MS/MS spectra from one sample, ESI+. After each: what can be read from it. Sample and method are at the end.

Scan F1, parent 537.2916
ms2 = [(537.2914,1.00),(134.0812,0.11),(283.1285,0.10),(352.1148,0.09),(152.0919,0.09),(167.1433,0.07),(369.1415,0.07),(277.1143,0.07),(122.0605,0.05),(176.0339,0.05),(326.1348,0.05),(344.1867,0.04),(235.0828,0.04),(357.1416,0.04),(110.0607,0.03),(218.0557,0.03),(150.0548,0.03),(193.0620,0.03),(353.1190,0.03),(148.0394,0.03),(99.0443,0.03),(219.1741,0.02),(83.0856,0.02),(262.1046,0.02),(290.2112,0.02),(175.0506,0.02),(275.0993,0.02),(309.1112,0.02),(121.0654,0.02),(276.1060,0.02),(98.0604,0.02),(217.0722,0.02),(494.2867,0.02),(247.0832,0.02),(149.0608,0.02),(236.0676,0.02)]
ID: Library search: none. Formula candidates: C26H41N4O8+, score 0.52. If right, neutral C26H40N4O8, [M+H]+. If C26H41N4O8+: peaks explained: 494.2867 C25H40N3O7+, 344.1867 C20H26NO4+, 326.1348 C14H20N3O6+, 290.2112 C18H28NO2+, 283.1285 C13H19N2O5+, 277.1143 C9H17N4O6+, 275.0993 C9H15N4O6+, 247.0832 C11H11N4O3+, 235.0828 C10H11N4O3+, 219.1741 C15H23O+, 218.0557 C10H8N3O3+, 217.0722 C10H9N4O2+, 176.0339 C9H6NO3+, 175.0506 C9H7N2O2+, 167.1433 C11H19O+, 152.0919 C5H14NO4+, 150.0548 C8H8NO2+, 148.0394 C8H6NO2+, 134.0812 C5H12NO3+, 122.0605 C7H8NO+, 121.0654 C8H9O+, 110.0607 C6H8NO+, 99.0443 C5H7O2+, 98.0604 C5H8NO+, 83.0856 C6H11+. Losses from the precursor: HNCO to 494.2867. It comes off at 6.6 min.

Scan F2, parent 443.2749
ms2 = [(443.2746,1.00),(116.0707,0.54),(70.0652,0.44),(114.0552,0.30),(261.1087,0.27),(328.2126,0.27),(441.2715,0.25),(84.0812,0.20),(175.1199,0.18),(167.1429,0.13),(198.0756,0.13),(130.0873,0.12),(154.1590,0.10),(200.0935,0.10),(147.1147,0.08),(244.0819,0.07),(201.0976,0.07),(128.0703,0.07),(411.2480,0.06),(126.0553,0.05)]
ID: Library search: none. Formula candidates: C22H39N2O7+, score 0.48. Losses from the precursor: CH4O to 411.2480. Low-mass fragments fit 167.1429 C11H19O+, 154.1590 C10H20N+, 126.0553 C6H8NO2+, 116.0707 C5H10NO2+, 114.0552 C5H8NO2+, 84.0812 C5H10N+, 70.0652 C4H8N+. Commonly read as 84.0812 (lysine or pipecolate immonium), 70.0652 (proline immonium), though other structures fit. It comes off at 6.7 min.

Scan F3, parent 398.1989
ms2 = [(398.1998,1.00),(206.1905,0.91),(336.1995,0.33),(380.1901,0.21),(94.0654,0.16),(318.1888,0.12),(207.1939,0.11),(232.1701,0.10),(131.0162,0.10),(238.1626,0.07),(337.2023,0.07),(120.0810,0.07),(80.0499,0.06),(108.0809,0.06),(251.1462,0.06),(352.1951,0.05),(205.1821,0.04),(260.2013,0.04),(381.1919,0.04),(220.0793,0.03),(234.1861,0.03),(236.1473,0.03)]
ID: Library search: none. Formula candidates: C20H32NO5S+, score 0.87. If C20H32NO5S+: fragment formulas: 380.1901 C20H30NO4S+, 352.1951 C19H30NO3S+, 336.1995 C19H30NO2S+, 318.1888 C19H28NOS+, 260.2013 C17H26NO+, 251.1462 C15H23OS+, 238.1626 C14H24NS+, 232.1701 C15H22NO+, 206.1905 C14H24N+, 131.0162 C5H7O2S+, 120.0810 C8H10N+, 108.0809 C7H10N+, 94.0654 C6H8N+, 80.0499 C5H6N+. It comes off at 6.8 min.

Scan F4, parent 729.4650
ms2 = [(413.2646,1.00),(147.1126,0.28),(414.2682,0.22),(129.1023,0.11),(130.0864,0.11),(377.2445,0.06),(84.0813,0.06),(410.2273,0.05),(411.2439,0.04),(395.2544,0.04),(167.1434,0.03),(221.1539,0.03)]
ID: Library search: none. No confident formula. Low-mass fragments fit 147.1126 C6H15N2O2+, 130.0864 C6H12NO2+, 129.1023 C6H13N2O+, 84.0813 C5H10N+. It comes off at 6.8 min.

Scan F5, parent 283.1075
ms2 = [(146.0601,1.00,"C9H8NO+ (loss of C7H7NO2)"),(128.0495,0.52,"C9H6N+ (loss of C7H9NO3)"),(147.0638,0.09),(129.0529,0.06),(120.0449,0.05,"C7H6NO+ (loss of C9H9NO2)")]
ID: C16H15N2O3+; most likely C16H14N2O3 as [M+H]+. No structure assigned. (p = 0.87). It comes off at 6.9 min.

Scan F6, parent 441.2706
ms2 = [(441.2706,1.00,"C21H37N4O6+ precursor"),(167.1435,0.29,"C11H19O+"),(175.1189,0.28,"C6H15N4O2+"),(201.0981,0.25,"C7H13N4O3+"),(84.0810,0.23,"C5H10N+"),(70.0652,0.22,"C4H8N+"),(116.0711,0.19,"C5H10NO2+"),(147.1130,0.16,"C6H15N2O2+"),(130.0865,0.15,"C6H12NO2+"),(411.2488,0.12),(129.1021,0.09,"C6H13N2O+"),(234.1439,0.08,"C9H20N3O4+"),(112.0874,0.06,"C5H10N3+"),(158.0923,0.06,"C6H12N3O2+"),(221.1543,0.06,"C14H21O2+"),(83.0857,0.05,"C6H11+"),(211.1433,0.03,"C11H19N2O2+")]
ID: C21H37N4O6+; most likely C21H36N4O6 as [M+H]+. No structure assigned. Likely class: Carboxylic acids and derivatives. (p = 0.85). It comes off at 7.1 min.

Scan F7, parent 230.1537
ms2 = [(230.1538,1.00,"C15H20NO+ precursor"),(173.0836,0.55,"C11H11NO+•"),(144.0809,0.12,"C10H10N+ (loss of C5H10O)"),(174.0877,0.07),(186.0909,0.04,"C12H12NO+ (loss of C3H8)"),(145.0868,0.03),(130.0653,0.03,"C9H8N+ (loss of C6H12O)"),(172.0754,0.02),(187.0976,0.02)]
ID: Tentatively 3-Methyl-2-pentyl-1H-quinolin-4-one, CCCCCc1[nH]c2ccccc2c(=O)c1C (C15H19NO, [M+H]+). Likely class: Quinolines and derivatives. (p = 0.62). It comes off at 7.2 min.
Possible structures for C15H19NO [M+H]+ (probability): 3-Methyl-2-pentyl-1H-quinolin-4-one, CCCCCc1[nH]c2ccccc2c(=O)c1C 0.62; 1-Methyl-2-pentyl-4(1H)-quinolinone, CCCCCc1cc(=O)c2ccccc2n1C 0.04; 2-methyl-3-pentyl-1H-quinolin-4-one, CCCCCc1c(C)[nH]c2ccccc2c1=O 0.04; something else 0.30

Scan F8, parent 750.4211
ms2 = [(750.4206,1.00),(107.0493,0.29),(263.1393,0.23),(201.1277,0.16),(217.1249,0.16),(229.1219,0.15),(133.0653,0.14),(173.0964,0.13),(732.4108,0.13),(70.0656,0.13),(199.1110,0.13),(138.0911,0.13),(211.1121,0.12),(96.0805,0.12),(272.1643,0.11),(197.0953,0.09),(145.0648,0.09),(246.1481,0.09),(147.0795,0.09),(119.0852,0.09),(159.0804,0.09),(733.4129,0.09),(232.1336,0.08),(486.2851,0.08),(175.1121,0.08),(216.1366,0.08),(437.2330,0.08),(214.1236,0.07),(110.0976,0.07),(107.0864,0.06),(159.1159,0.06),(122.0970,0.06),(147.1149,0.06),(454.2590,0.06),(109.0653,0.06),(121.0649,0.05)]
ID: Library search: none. No confident formula. Losses from the precursor: H2O to 732.4108. Low-mass fragments fit 138.0911 C8H12NO+, 122.0970 C8H12N+, 121.0649 C8H9O+, 119.0852 C9H11+, 109.0653 C7H9O+, 107.0493 C7H7O+, 96.0805 C6H10N+, 70.0656 C4H8N+. Commonly read as 70.0656 (proline immonium), though other structures fit. It comes off at 7.3 min.

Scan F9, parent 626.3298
ms2 = [(273.1345,1.00,"C14H17N4O2+"),(326.2073,0.53),(183.1489,0.50,"C10H19N2O+"),(511.2661,0.28,"C26H35N6O5+ (loss of C5H9NO2)"),(301.1302,0.27,"C15H17N4O3+"),(211.1444,0.25,"C11H19N2O2+"),(398.1817,0.17,"C20H24N5O4+"),(70.0653,0.17,"C4H8N+"),(188.0455,0.17,"C9H6N3O2+"),(116.0705,0.16,"C5H10NO2+"),(626.3286,0.15,"C31H44N7O7+ precursor"),(274.1379,0.14),(327.2104,0.09),(206.0566,0.08,"C9H8N3O3+"),(512.2682,0.07),(229.1549,0.07,"C11H21N2O3+"),(355.2591,0.06),(302.1336,0.05),(184.1521,0.05),(212.1466,0.04),(399.1847,0.03),(483.2712,0.03)]
ID: C31H44N7O7+; most likely C31H43N7O7 as [M+H]+. No structure assigned. (p = 0.75). It comes off at 7.3 min.

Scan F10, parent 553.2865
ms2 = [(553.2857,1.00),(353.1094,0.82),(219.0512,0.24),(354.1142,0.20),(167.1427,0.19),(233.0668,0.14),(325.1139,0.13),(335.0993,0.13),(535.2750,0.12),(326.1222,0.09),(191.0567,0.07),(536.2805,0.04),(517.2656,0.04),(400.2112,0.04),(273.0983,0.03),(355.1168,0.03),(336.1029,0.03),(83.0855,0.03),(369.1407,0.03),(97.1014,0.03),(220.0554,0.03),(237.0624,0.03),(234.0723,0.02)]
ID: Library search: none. Formula candidates: C26H41N4O9+, score 0.48. Losses from the precursor: H2O to 535.2750. It comes off at 7.3 min.

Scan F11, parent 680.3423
ms2 = [(327.1455,1.00,"C17H19N4O3+"),(183.1498,0.30,"C10H19N2O+"),(355.1403,0.30,"C18H19N4O4+"),(680.3411,0.23,"C34H46N7O8+ precursor"),(326.2083,0.21),(211.1438,0.19,"C11H19N2O2+"),(328.1497,0.18),(116.0707,0.13,"C5H10NO2+"),(242.0559,0.12,"C12H8N3O3+"),(565.2775,0.12),(260.0681,0.09),(70.0659,0.08,"C4H8N+"),(229.1564,0.08),(309.1328,0.08,"C16H21O6+"),(214.0612,0.07,"C11H8N3O2+"),(662.3313,0.05,"C34H44N7O7+ (loss of H2O)")]
ID: Ion formula probably C34H46N7O8+. (p = 0.58). It comes off at 7.4 min.

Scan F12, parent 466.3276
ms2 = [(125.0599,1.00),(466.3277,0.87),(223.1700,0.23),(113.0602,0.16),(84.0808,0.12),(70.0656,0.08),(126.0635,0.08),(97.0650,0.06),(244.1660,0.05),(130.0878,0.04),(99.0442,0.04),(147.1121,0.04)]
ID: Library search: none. Formula candidates: C25H44N3O5+, score 0.71; C23H49NO6P+, score 0.27. If right, neutral C25H43N3O5, [M+H]+. If C25H44N3O5+: main product ions: 244.1660 C11H22N3O3+, 223.1700 C14H23O2+, 125.0599 C7H9O2+, 113.0602 C6H9O2+, 99.0442 C5H7O2+, 97.0650 C6H9O+, 84.0808 C5H10N+, 70.0656 C4H8N+. It comes off at 8.0 min.

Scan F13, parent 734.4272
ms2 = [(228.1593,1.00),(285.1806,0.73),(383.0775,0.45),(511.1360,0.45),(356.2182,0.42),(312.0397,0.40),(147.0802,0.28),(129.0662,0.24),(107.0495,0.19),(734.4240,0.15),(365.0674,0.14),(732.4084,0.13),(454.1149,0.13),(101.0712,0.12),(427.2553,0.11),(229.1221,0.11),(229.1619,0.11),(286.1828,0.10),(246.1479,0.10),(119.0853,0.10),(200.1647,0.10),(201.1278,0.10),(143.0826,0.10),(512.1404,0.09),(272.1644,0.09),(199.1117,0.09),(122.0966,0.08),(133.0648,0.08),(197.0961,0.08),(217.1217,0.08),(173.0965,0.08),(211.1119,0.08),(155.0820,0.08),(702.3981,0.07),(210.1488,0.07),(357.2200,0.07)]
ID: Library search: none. Formula candidates: C44H56N5O5+, score 0.09. Low-mass fragments fit 129.0662 C5H9N2O2+, 122.0966 C8H12N+, 119.0853 C9H11+, 107.0495 C7H7O+, 101.0712 C4H9N2O+. It comes off at 8.1 min.

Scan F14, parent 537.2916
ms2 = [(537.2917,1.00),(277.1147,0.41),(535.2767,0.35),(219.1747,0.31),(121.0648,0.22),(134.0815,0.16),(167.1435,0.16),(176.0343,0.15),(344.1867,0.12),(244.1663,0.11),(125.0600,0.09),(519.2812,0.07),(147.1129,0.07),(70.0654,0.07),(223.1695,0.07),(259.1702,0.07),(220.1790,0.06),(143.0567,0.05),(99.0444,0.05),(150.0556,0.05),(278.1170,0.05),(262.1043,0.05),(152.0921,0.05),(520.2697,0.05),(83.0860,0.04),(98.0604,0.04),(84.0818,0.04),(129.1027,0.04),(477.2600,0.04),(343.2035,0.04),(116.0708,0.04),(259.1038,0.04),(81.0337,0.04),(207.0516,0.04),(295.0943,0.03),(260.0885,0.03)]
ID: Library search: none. Formula candidates: C26H41N4O8+, score 0.29. Losses from the precursor: H2O to 519.2812. Low-mass fragments fit 167.1435 C11H19O+, 147.1129 C6H15N2O2+, 134.0815 C5H12NO3+, 129.1027 C6H13N2O+, 125.0600 C7H9O2+, 121.0648 C8H9O+, 116.0708 C5H10NO2+, 99.0444 C5H7O2+, 98.0604 C5H8NO+, 83.0860 C6H11+, 81.0337 C5H5O+, 70.0654 C4H8N+. Commonly read as 70.0654 (proline immonium), though other structures fit. It comes off at 8.1 min.

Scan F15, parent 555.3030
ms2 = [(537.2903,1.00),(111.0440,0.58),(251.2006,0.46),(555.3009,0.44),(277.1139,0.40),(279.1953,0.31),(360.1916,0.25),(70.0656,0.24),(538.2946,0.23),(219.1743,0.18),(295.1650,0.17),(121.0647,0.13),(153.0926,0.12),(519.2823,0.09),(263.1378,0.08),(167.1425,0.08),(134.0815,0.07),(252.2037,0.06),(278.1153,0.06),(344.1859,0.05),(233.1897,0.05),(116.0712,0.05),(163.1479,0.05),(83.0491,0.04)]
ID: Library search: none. Formula candidates: C26H43N4O9+, score 0.25. Low-mass fragments fit 134.0815 C5H12NO3+, 121.0647 C8H9O+, 111.0440 C6H7O2+, 70.0656 C4H8N+. Commonly read as 70.0656 (proline immonium), though other structures fit. It comes off at 8.2 min.

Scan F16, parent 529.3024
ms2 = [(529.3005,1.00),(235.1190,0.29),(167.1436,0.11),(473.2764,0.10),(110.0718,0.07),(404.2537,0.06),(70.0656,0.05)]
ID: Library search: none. No confident formula. Low-mass fragments fit 167.1436 C11H19O+, 70.0656 C4H8N+. Commonly read as 70.0656 (proline immonium), though other structures fit. It comes off at 8.2 min.

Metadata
Species: Burkholderia
MS platform: impact
Strain: Burkholderia multivorans CF-1
Extract: solid-phase extraction
Medium: LB
Time: 24 h
Title: Burkholderia trimethoprim LB
Tags: Burkholderia, Trimethoprim
MassIVE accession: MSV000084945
